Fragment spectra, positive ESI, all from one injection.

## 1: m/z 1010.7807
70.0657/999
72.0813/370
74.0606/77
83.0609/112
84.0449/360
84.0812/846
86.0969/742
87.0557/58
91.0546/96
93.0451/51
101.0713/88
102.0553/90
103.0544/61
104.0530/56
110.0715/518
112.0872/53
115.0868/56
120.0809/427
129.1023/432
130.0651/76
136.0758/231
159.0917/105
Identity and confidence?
By mass alone: 159.0917 C10H11N2+, 130.0651 C9H8N+, 120.0809 C8H10N+, 115.0868 C5H11N2O+, 112.0872 C5H10N3+, 110.0715 C5H8N3+, 103.0544 C8H7+, 102.0553 C4H8NO2+, 101.0713 C4H9N2O+, 93.0451 C5H5N2+, 91.0546 C7H7+, 87.0557 C3H7N2O+, 86.0969 C5H12N+, 84.0812 C5H10N+, 84.0449 C4H6NO+, 83.0609 C4H7N2+, 74.0606 C3H8NO+, 72.0813 C4H10N+, 70.0657 C4H8N+. Often a marker: 120.0809 (phenylalanine immonium), 110.0715 (histidine immonium), 86.0969 (leucine or isoleucine immonium); isomers are possible. Formula: undetermined. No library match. RT = 2.5 min

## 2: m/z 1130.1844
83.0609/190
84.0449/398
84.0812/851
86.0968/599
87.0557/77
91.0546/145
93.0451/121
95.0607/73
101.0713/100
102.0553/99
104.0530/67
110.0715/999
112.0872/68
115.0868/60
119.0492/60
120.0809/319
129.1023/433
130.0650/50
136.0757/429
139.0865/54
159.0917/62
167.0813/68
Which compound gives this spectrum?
By mass alone: 159.0917 C10H11N2+, 130.0650 C9H8N+, 120.0809 C8H10N+, 115.0868 C5H11N2O+, 112.0872 C5H10N3+, 110.0715 C5H8N3+, 102.0553 C4H8NO2+, 101.0713 C4H9N2O+, 95.0607 C5H7N2+, 93.0451 C5H5N2+, 91.0546 C7H7+, 87.0557 C3H7N2O+, 86.0968 C5H12N+, 84.0812 C5H10N+, 84.0449 C4H6NO+, 83.0609 C4H7N2+. Often a marker: 120.0809 (phenylalanine immonium), 110.0715 (histidine immonium), 86.0968 (leucine or isoleucine immonium); isomers are possible. Formula: undetermined. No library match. RT = 2.4 min

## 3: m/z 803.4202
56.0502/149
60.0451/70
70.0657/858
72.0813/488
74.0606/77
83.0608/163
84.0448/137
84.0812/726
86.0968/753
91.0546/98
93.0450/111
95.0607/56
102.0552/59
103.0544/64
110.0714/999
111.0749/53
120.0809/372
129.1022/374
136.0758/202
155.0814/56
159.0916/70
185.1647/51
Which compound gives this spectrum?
By mass alone: 159.0916 C10H11N2+, 120.0809 C8H10N+, 110.0714 C5H8N3+, 103.0544 C8H7+, 102.0552 C4H8NO2+, 95.0607 C5H7N2+, 93.0450 C5H5N2+, 91.0546 C7H7+, 86.0968 C5H12N+, 84.0812 C5H10N+, 84.0448 C4H6NO+, 83.0608 C4H7N2+, 74.0606 C3H8NO+, 72.0813 C4H10N+, 70.0657 C4H8N+, 60.0451 C2H6NO+, 56.0502 C3H6N+. Often a marker: 120.0809 (phenylalanine immonium), 110.0714 (histidine immonium), 86.0968 (leucine or isoleucine immonium); isomers are possible. Formula: undetermined. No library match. RT = 2.5 min

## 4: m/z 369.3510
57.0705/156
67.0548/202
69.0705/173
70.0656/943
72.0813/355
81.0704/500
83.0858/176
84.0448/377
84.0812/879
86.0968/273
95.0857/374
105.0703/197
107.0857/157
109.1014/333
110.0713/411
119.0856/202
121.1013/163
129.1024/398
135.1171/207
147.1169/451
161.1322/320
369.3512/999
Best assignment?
By mass alone: 161.1322 C12H17+, 147.1169 C11H15+, 135.1171 C10H15+, 121.1013 C9H13+, 119.0856 C9H11+, 110.0713 C5H8N3+, 109.1014 C8H13+, 107.0857 C8H11+, 105.0703 C8H9+, 95.0857 C7H11+, 86.0968 C5H12N+, 84.0812 C5H10N+, 84.0448 C4H6NO+, 83.0858 C6H11+, 81.0704 C6H9+, 72.0813 C4H10N+, 70.0656 C4H8N+, 69.0705 C5H9+, 67.0548 C5H7+, 57.0705 C4H9+. Often a marker: 110.0713 (histidine immonium), 86.0968 (leucine or isoleucine immonium), 84.0812 (lysine or pipecolate immonium); isomers are possible. Formula: undetermined. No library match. RT = 2.0 min

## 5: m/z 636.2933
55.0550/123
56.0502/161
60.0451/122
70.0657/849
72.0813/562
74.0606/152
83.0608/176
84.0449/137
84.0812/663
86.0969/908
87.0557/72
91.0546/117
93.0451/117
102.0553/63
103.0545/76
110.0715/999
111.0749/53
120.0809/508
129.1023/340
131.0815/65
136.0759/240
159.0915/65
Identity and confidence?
By mass alone: 159.0915 C10H11N2+, 131.0815 C5H11N2O2+, 120.0809 C8H10N+, 110.0715 C5H8N3+, 103.0545 C8H7+, 102.0553 C4H8NO2+, 93.0451 C5H5N2+, 91.0546 C7H7+, 87.0557 C3H7N2O+, 86.0969 C5H12N+, 84.0812 C5H10N+, 84.0449 C4H6NO+, 83.0608 C4H7N2+, 74.0606 C3H8NO+, 72.0813 C4H10N+, 70.0657 C4H8N+, 60.0451 C2H6NO+, 56.0502 C3H6N+, 55.0550 C4H7+. Often a marker: 120.0809 (phenylalanine immonium), 110.0715 (histidine immonium), 86.0969 (leucine or isoleucine immonium); isomers are possible. Formula: undetermined. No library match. RT = 2.5 min

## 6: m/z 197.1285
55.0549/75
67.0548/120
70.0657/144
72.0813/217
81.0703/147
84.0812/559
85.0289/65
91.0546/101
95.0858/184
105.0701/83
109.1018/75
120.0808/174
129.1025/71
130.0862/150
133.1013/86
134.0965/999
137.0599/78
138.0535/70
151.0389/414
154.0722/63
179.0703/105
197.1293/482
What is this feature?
Tentative composition C10H17N2O2+. Confidence 0.52. RT = 2.0 min.
Fragment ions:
197.1293 C10H17N2O2+ precursor
137.0599 C8H9O2+ (C2H8N2 lost)
134.0965 C9H12N+ (CH5NO2 lost)
130.0862 C6H12NO2+ (C4H5N lost)
129.1025 C6H13N2O+ (C4H4O lost)
120.0808 C8H10N+ (C2H7NO2 lost)
109.1018 C8H13+ (C2H4N2O2 lost)
105.0701 C8H9+ (C2H8N2O2 lost)
95.0858 C7H11+
91.0546 C7H7+
85.0289 C4H5O2+
84.0812 C5H10N+
81.0703 C6H9+
72.0813 C4H10N+
70.0657 C4H8N+
67.0548 C5H7+
55.0549 C4H7+
Ranked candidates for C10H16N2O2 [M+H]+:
alpha-Amino-1H-pyrrole-1-hexanoic acid, NC(CCCCn1cccc1)C(=O)O, p=0.08
Amyclenomycin, NC1C=CC(CCC(N)C(=O)O)C=C1, p=0.03
other, p=0.89

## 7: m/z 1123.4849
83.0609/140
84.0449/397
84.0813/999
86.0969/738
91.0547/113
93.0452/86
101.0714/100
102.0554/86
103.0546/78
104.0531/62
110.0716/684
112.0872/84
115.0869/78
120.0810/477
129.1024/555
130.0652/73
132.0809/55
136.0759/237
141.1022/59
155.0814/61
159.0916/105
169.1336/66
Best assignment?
By mass alone: 159.0916 C10H11N2+, 132.0809 C9H10N+, 130.0652 C9H8N+, 120.0810 C8H10N+, 115.0869 C5H11N2O+, 112.0872 C5H10N3+, 110.0716 C5H8N3+, 103.0546 C8H7+, 102.0554 C4H8NO2+, 101.0714 C4H9N2O+, 93.0452 C5H5N2+, 91.0547 C7H7+, 86.0969 C5H12N+, 84.0813 C5H10N+, 84.0449 C4H6NO+, 83.0609 C4H7N2+. Often a marker: 120.0810 (phenylalanine immonium), 110.0716 (histidine immonium), 86.0969 (leucine or isoleucine immonium); isomers are possible. Formula: undetermined. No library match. RT = 2.5 min

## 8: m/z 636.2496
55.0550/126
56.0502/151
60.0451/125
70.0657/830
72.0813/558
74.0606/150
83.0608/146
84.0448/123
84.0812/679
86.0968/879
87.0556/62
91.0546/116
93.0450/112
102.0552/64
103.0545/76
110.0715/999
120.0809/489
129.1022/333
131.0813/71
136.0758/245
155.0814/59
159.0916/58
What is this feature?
By mass alone: 159.0916 C10H11N2+, 131.0813 C5H11N2O2+, 120.0809 C8H10N+, 110.0715 C5H8N3+, 103.0545 C8H7+, 102.0552 C4H8NO2+, 93.0450 C5H5N2+, 91.0546 C7H7+, 87.0556 C3H7N2O+, 86.0968 C5H12N+, 84.0812 C5H10N+, 84.0448 C4H6NO+, 83.0608 C4H7N2+, 74.0606 C3H8NO+, 72.0813 C4H10N+, 70.0657 C4H8N+, 60.0451 C2H6NO+, 56.0502 C3H6N+, 55.0550 C4H7+. Often a marker: 120.0809 (phenylalanine immonium), 110.0715 (histidine immonium), 86.0968 (leucine or isoleucine immonium); isomers are possible. Formula: undetermined. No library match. RT = 2.4 min

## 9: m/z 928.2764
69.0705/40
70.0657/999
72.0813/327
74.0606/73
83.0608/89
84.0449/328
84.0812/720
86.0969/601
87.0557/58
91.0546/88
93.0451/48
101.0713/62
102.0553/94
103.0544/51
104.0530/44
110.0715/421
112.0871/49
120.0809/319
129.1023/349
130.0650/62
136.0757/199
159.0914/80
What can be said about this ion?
By mass alone: 159.0914 C10H11N2+, 130.0650 C9H8N+, 120.0809 C8H10N+, 110.0715 C5H8N3+, 103.0544 C8H7+, 102.0553 C4H8NO2+, 101.0713 C4H9N2O+, 91.0546 C7H7+, 87.0557 C3H7N2O+, 86.0969 C5H12N+, 84.0812 C5H10N+, 84.0449 C4H6NO+, 83.0608 C4H7N2+, 74.0606 C3H8NO+, 72.0813 C4H10N+, 70.0657 C4H8N+. Often a marker: 120.0809 (phenylalanine immonium), 110.0715 (histidine immonium), 86.0969 (leucine or isoleucine immonium); isomers are possible. Formula: undetermined. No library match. RT = 2.4 min

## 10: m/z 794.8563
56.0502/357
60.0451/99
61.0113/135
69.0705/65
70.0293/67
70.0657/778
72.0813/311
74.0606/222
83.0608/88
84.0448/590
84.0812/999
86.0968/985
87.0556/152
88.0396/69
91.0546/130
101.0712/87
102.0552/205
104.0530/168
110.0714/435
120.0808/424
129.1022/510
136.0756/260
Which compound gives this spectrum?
By mass alone: 120.0808 C8H10N+, 110.0714 C5H8N3+, 102.0552 C4H8NO2+, 101.0712 C4H9N2O+, 91.0546 C7H7+, 88.0396 C3H6NO2+, 87.0556 C3H7N2O+, 86.0968 C5H12N+, 84.0812 C5H10N+, 84.0448 C4H6NO+, 83.0608 C4H7N2+, 74.0606 C3H8NO+, 72.0813 C4H10N+, 70.0657 C4H8N+, 70.0293 C3H4NO+, 69.0705 C5H9+, 60.0451 C2H6NO+, 56.0502 C3H6N+. Often a marker: 120.0808 (phenylalanine immonium), 110.0714 (histidine immonium), 86.0968 (leucine or isoleucine immonium); isomers are possible. Formula: undetermined. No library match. RT = 2.4 min

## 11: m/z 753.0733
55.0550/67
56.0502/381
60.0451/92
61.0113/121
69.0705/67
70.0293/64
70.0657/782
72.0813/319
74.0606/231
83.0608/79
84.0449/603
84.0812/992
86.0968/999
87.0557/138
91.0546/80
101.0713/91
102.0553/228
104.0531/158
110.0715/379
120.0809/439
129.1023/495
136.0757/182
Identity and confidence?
By mass alone: 120.0809 C8H10N+, 110.0715 C5H8N3+, 102.0553 C4H8NO2+, 101.0713 C4H9N2O+, 91.0546 C7H7+, 87.0557 C3H7N2O+, 86.0968 C5H12N+, 84.0812 C5H10N+, 84.0449 C4H6NO+, 83.0608 C4H7N2+, 74.0606 C3H8NO+, 72.0813 C4H10N+, 70.0657 C4H8N+, 70.0293 C3H4NO+, 69.0705 C5H9+, 60.0451 C2H6NO+, 56.0502 C3H6N+, 55.0550 C4H7+. Often a marker: 120.0809 (phenylalanine immonium), 110.0715 (histidine immonium), 86.0968 (leucine or isoleucine immonium); isomers are possible. Formula: undetermined. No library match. RT = 2.4 min

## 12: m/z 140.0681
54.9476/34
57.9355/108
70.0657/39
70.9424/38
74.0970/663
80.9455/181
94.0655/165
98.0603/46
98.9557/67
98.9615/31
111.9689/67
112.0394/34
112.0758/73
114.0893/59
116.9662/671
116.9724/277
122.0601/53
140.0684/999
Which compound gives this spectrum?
Reads as inorganic or metal-containing ion. This scan alone may not settle the call. Confidence 0.78. RT = 1.9 min

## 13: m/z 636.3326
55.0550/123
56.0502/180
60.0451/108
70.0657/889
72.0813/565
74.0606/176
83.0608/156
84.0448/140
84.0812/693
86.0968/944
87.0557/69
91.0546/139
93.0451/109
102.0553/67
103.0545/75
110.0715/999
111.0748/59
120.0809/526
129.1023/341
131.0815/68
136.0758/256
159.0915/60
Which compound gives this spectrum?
By mass alone: 159.0915 C10H11N2+, 131.0815 C5H11N2O2+, 120.0809 C8H10N+, 110.0715 C5H8N3+, 103.0545 C8H7+, 102.0553 C4H8NO2+, 93.0451 C5H5N2+, 91.0546 C7H7+, 87.0557 C3H7N2O+, 86.0968 C5H12N+, 84.0812 C5H10N+, 84.0448 C4H6NO+, 83.0608 C4H7N2+, 74.0606 C3H8NO+, 72.0813 C4H10N+, 70.0657 C4H8N+, 60.0451 C2H6NO+, 56.0502 C3H6N+, 55.0550 C4H7+. Often a marker: 120.0809 (phenylalanine immonium), 110.0715 (histidine immonium), 86.0968 (leucine or isoleucine immonium); isomers are possible. Formula: undetermined. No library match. RT = 2.5 min

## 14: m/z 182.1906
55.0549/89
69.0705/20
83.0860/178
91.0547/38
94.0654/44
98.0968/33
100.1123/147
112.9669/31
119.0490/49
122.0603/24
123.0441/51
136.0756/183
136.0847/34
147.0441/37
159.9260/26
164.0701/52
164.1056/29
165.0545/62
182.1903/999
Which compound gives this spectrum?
The ion is C12H24N+. RT = 2.4 min

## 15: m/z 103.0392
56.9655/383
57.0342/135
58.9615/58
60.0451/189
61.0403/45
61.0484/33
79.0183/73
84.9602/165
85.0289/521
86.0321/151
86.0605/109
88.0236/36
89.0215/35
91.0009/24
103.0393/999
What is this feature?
The ion is C4H7O3+. May be an in-source fragment. RT = 1.9 min

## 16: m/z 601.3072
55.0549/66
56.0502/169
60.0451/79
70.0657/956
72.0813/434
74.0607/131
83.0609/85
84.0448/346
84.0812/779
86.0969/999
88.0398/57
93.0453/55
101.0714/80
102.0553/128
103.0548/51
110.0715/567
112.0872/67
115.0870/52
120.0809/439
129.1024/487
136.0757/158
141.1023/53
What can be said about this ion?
By mass alone: 120.0809 C8H10N+, 115.0870 C5H11N2O+, 112.0872 C5H10N3+, 110.0715 C5H8N3+, 103.0548 C8H7+, 102.0553 C4H8NO2+, 101.0714 C4H9N2O+, 93.0453 C5H5N2+, 88.0398 C3H6NO2+, 86.0969 C5H12N+, 84.0812 C5H10N+, 84.0448 C4H6NO+, 83.0609 C4H7N2+, 74.0607 C3H8NO+, 72.0813 C4H10N+, 70.0657 C4H8N+, 60.0451 C2H6NO+, 56.0502 C3H6N+, 55.0549 C4H7+. Often a marker: 120.0809 (phenylalanine immonium), 110.0715 (histidine immonium), 84.0812 (lysine or pipecolate immonium); isomers are possible. Formula: undetermined. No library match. RT = 2.4 min

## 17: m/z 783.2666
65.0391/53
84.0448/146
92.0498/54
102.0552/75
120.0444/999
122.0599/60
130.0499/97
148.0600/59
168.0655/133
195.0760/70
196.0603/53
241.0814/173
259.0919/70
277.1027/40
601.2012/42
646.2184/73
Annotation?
Likely formula C32H42N6O17 ([M+H]+, ion C32H43N6O17+). Confidence 0.81. RT = 2.0 min.
Fragment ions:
646.2184 C25H36N5O15+
196.0603 C9H10NO4+
195.0760 C9H11N2O3+
168.0655 C8H10NO3+
148.0600 C5H10NO4+
130.0499 C5H8NO3+
122.0599 C7H8NO+
120.0444 C7H6NO+
102.0552 C4H8NO2+
92.0498 C6H6N+
84.0448 C4H6NO+
65.0391 C5H5+
Ranked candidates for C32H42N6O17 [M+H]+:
Nc1ccc(C(=O)NC(CCC(=O)NC(CCC(=O)NC(CCC(=O)NC(CCC(=O)NC(CCC(=O)O)C(=O)O)C(=O)O)C(=O)O)C(=O)O)C(=O)O)cc1 (in silico), p=0.21
other, p=0.79

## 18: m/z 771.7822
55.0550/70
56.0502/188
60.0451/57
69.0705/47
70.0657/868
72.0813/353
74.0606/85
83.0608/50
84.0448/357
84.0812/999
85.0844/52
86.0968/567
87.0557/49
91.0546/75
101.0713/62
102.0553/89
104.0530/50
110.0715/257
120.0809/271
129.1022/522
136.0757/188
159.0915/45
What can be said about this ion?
By mass alone: 120.0809 C8H10N+, 110.0715 C5H8N3+, 102.0553 C4H8NO2+, 101.0713 C4H9N2O+, 91.0546 C7H7+, 86.0968 C5H12N+, 84.0812 C5H10N+, 84.0448 C4H6NO+, 74.0606 C3H8NO+, 72.0813 C4H10N+, 70.0657 C4H8N+, 60.0451 C2H6NO+, 56.0502 C3H6N+, 55.0550 C4H7+. Often a marker: 120.0809 (phenylalanine immonium), 110.0715 (histidine immonium), 86.0968 (leucine or isoleucine immonium); isomers are possible. Formula: undetermined. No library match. RT = 2.4 min

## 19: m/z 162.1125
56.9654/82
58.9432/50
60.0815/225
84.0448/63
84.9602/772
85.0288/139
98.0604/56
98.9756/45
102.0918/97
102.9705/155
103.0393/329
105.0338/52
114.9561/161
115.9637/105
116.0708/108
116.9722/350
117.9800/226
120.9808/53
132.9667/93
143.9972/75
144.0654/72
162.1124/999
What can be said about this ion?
The ion is C7H16NO3+. RT = 2.0 min

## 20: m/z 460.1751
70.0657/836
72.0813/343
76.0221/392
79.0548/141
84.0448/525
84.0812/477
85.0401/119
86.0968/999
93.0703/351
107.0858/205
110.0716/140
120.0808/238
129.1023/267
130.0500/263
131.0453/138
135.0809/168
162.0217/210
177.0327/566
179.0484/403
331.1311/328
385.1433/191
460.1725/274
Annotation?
Tentative composition C19H30N3O8S+. Confidence 0.59. RT = 2.4 min.
Fragment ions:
460.1725 C19H30N3O8S+ precursor
385.1433 C17H25N2O6S+ (C2H5NO2 lost)
331.1311 C17H19N2O5+
179.0484 C5H11N2O3S+
177.0327 C5H9N2O3S+
162.0217 C5H8NO3S+
135.0809 C9H11O+
131.0453 C4H7N2O3+
130.0500 C5H8NO3+
129.1023 C6H13N2O+
120.0808 C8H10N+
110.0716 C5H8N3+
107.0858 C8H11+
93.0703 C7H9+
86.0968 C5H12N+
85.0401 C3H5N2O+
84.0812 C5H10N+
84.0448 C4H6NO+
79.0548 C6H7+
76.0221 C2H6NS+
72.0813 C4H10N+
70.0657 C4H8N+
Ranked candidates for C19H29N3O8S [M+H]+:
CCC=CC=CC(CC(=O)O)SCC(NC(=O)CCC(N)C(=O)O)C(=O)NCC(=O)O (in silico), p=0.18
other, p=0.82

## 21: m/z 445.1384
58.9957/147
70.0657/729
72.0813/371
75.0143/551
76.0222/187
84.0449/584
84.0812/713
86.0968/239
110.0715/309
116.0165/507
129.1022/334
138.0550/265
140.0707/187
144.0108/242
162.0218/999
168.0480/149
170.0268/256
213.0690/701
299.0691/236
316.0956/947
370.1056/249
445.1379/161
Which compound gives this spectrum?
Tentative composition C17H25N4O8S+. Confidence 0.55. RT = 2.0 min.
Fragment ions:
445.1379 C17H25N4O8S+ precursor
370.1056 C15H20N3O6S+ (C2H5NO2 lost)
316.0956 C12H18N3O5S+
299.0691 C12H15N2O5S+
213.0690 C9H13N2O2S+
170.0268 C7H8NO2S+
168.0480 C8H10NOS+
162.0218 C5H8NO3S+
144.0108 C5H6NO2S+
140.0707 C7H10NO2+
138.0550 C7H8NO2+
129.1022 C6H13N2O+
116.0165 C4H6NOS+
110.0715 C5H8N3+
86.0968 C5H12N+
84.0812 C5H10N+
84.0449 C4H6NO+
76.0222 C2H6NS+
72.0813 C4H10N+
70.0657 C4H8N+
58.9957 C2H3S+

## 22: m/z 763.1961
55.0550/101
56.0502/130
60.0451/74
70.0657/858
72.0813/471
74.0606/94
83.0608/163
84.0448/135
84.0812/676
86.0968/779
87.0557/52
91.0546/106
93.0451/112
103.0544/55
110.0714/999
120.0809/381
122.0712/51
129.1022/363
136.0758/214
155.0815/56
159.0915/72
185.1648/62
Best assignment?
By mass alone: 159.0915 C10H11N2+, 122.0712 C6H8N3+, 120.0809 C8H10N+, 110.0714 C5H8N3+, 103.0544 C8H7+, 93.0451 C5H5N2+, 91.0546 C7H7+, 87.0557 C3H7N2O+, 86.0968 C5H12N+, 84.0812 C5H10N+, 84.0448 C4H6NO+, 83.0608 C4H7N2+, 74.0606 C3H8NO+, 72.0813 C4H10N+, 70.0657 C4H8N+, 60.0451 C2H6NO+, 56.0502 C3H6N+, 55.0550 C4H7+. Often a marker: 120.0809 (phenylalanine immonium), 110.0714 (histidine immonium), 86.0968 (leucine or isoleucine immonium); isomers are possible. Formula: undetermined. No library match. RT = 2.5 min

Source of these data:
Sample origin: Golden Syrian hamster
Instrument: Q Exactive Plus
Method: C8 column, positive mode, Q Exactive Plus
Material: liver
Health: infected with Leishmania donovani
Treatment: no antibiotics
Dataset: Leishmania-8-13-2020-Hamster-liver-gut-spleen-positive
